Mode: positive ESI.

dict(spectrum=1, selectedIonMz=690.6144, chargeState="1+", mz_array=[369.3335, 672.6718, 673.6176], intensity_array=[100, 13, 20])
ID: Ion formula probably C47H80NO2+. A better scan would help confirm this. Some main peaks are unassigned, so the spectrum may be mixed. It comes off at 1697 s.

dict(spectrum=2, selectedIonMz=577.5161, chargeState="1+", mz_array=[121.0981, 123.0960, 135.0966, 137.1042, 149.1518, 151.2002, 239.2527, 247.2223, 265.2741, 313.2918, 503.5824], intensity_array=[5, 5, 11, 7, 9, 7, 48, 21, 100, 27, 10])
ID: The ion is C37H69O4+. A better scan would help confirm this. It comes off at 1701 s.

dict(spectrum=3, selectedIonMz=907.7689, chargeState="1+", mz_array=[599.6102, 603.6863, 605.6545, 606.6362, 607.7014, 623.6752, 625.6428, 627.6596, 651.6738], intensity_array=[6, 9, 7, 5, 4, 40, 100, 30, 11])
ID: The ion is C57H104NaO6+. A better scan would help confirm this. It comes off at 1701 s.

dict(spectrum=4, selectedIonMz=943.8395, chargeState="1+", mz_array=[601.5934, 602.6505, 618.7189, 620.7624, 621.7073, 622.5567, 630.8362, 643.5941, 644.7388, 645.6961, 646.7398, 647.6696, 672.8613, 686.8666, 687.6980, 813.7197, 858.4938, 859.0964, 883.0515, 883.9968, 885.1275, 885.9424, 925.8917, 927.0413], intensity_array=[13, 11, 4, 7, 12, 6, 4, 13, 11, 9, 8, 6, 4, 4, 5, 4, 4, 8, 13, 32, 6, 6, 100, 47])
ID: Ion formula probably C59H111N2O6+. This ion alone may not settle the call. It comes off at 1707 s.

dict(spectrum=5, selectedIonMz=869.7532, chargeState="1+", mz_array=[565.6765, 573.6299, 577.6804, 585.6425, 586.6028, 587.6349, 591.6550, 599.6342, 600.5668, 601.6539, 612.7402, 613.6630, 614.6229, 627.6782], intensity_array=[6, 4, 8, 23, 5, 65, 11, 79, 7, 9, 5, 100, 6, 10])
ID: The ion is C54H102NaO6+. A better scan would help confirm this. It comes off at 1711 s.

dict(spectrum=6, selectedIonMz=645.5554, chargeState="1+", mz_array=[95.0851, 109.1006, 135.1164, 147.1166, 149.1320, 161.1322, 175.1478, 215.1791, 243.2099, 259.2419, 277.2131, 369.3506, 645.5563], intensity_array=[5, 5, 8, 12, 7, 12, 6, 4, 5, 4, 100, 36, 54], assignment=["C7H11+", "C8H13+", "C10H15+", "C11H15+", "C11H17+", "C12H17+", "C13H19+", "C16H23+", "C18H27+", "C19H31+", "C16H30NaO2+", "C27H45+", "C43H74NaO2+ precursor"])
ID: Tentatively the lipid CE 16:1 (C43H74O2, [M+Na]+). (p = 0.61). It comes off at 1712 s.

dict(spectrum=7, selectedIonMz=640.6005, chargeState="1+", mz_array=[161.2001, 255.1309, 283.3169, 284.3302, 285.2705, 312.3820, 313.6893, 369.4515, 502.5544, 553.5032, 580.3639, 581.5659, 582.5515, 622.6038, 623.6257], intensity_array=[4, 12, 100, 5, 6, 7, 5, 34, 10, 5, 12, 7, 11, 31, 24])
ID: Ion formula probably C43H78NO2+. A better scan would help confirm this. Some main peaks are unassigned, so the spectrum may be mixed. It comes off at 1712 s.

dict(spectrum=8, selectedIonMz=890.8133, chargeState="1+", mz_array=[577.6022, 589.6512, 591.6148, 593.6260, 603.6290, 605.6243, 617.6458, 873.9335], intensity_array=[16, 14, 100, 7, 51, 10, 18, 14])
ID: Ion formula probably C56H108NO6+. It comes off at 1716 s.

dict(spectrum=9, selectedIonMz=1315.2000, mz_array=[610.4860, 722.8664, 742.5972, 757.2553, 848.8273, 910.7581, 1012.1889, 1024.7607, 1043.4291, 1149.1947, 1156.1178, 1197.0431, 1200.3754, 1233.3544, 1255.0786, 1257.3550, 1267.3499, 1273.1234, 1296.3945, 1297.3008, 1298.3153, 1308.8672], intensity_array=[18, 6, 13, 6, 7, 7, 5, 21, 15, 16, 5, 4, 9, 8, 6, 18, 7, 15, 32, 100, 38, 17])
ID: The ion is C90H156NO4+. This ion alone may not settle the call. Some main peaks are unassigned, so the spectrum may be mixed. It comes off at 1716 s.

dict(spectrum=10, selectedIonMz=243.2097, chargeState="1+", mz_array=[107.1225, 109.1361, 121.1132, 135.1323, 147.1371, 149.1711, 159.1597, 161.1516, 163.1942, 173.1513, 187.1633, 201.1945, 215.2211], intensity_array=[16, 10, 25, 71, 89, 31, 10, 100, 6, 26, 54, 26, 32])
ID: The ion is C18H27+. A better scan would help confirm this. Some main peaks are unassigned, so the spectrum may be mixed. It comes off at 1717 s.

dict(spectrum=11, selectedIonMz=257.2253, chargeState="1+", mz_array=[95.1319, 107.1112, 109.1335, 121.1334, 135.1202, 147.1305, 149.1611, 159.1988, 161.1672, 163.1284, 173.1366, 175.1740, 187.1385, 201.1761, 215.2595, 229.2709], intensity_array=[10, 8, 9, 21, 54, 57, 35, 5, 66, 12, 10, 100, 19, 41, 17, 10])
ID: The ion is C19H29+. A better scan would help confirm this. Some main peaks are unassigned, so the spectrum may be mixed. It comes off at 1718 s.

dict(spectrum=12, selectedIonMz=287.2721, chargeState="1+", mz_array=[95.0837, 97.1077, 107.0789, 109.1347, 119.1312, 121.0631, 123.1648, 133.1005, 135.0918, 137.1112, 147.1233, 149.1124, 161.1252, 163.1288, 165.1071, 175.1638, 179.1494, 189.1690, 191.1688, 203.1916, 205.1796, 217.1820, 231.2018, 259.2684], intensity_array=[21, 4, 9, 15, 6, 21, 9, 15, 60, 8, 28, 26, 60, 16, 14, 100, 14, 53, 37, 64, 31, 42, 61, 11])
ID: The ion is C21H35+. A better scan would help confirm this. Some main peaks are unassigned, so the spectrum may be mixed. It comes off at 1719 s.

dict(spectrum=13, selectedIonMz=649.5891, chargeState="1+", mz_array=[95.0851, 97.1007, 107.0853, 109.1008, 119.0853, 121.1010, 123.1165, 135.1166, 137.1322, 147.1166, 149.1323, 163.1479, 175.1480, 189.1635, 203.1790, 205.1948, 219.2103, 301.2880, 307.2625, 313.2886, 319.2624, 321.2781, 327.3043, 329.3198, 333.2781, 335.2938, 341.3192, 347.2936, 361.3095, 373.3094, 375.3253, 387.3251, 415.3562, 427.3561, 441.3721, 649.5905], intensity_array=[10, 3, 3, 8, 3, 5, 6, 5, 4, 3, 6, 5, 3, 4, 3, 4, 3, 6, 3, 4, 10, 8, 6, 5, 10, 4, 5, 8, 14, 14, 4, 7, 4, 4, 8, 100], assignment=["C7H11+", "C7H13+", "C8H11+", "C8H13+", "C9H11+", "C9H13+", "C9H15+", "C10H15+", "C10H17+", "C11H15+", "C11H17+", "C12H19+", "C13H19+", "C14H21+", "C15H23+", "C15H25+", "C16H27+", "C22H37+", "C20H35O2+", "C23H37+", "C21H35O2+", "C21H37O2+", "C24H39+", "C24H41+", "C22H37O2+", "C22H39O2+", "C25H41+", "C23H39O2+", "C24H41O2+", "C25H41O2+", "C25H43O2+", "C26H43O2+", "C28H47O2+", "C29H47O2+", "C30H49O2+", "C45H77O2+ precursor"])
ID: Tentatively the lipid CE 18:2 (C45H76O2, [M+H]+). (p = 0.51). It comes off at 1720 s.

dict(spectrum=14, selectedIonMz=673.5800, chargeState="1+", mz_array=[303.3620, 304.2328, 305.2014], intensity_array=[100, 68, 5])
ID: Ion formula probably C45H76NaO2+. The selected precursor is its M+2 isotope peak. It comes off at 1720 s.

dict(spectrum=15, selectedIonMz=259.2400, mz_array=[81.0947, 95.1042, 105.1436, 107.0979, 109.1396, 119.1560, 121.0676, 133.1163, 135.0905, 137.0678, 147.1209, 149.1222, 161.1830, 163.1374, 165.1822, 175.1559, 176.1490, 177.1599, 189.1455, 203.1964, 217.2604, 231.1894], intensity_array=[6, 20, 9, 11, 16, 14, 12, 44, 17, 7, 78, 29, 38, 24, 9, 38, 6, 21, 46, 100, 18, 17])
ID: The ion is C19H31+. A better scan would help confirm this. Some main peaks are unassigned, so the spectrum may be mixed. It comes off at 1720 s.

dict(spectrum=16, selectedIonMz=697.5865, chargeState="1+", mz_array=[147.1166, 329.2446, 330.2478, 369.3509, 697.5881], intensity_array=[4, 100, 11, 11, 88], assignment=["C11H15+", "C20H34NaO2+", "", "C27H45+", "C47H78NaO2+ precursor"])
ID: Ion C47H78NaO2+, likely [M+Na]+ of C47H78O2; structure open. (p = 0.95). It comes off at 1724 s.

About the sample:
Source: Homo sapiens
Mass spectrometer: LTQ Velos ETD
Method: LC-MS/MS lipidomics positive mode
Clinical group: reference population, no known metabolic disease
Material: blood plasma
Title: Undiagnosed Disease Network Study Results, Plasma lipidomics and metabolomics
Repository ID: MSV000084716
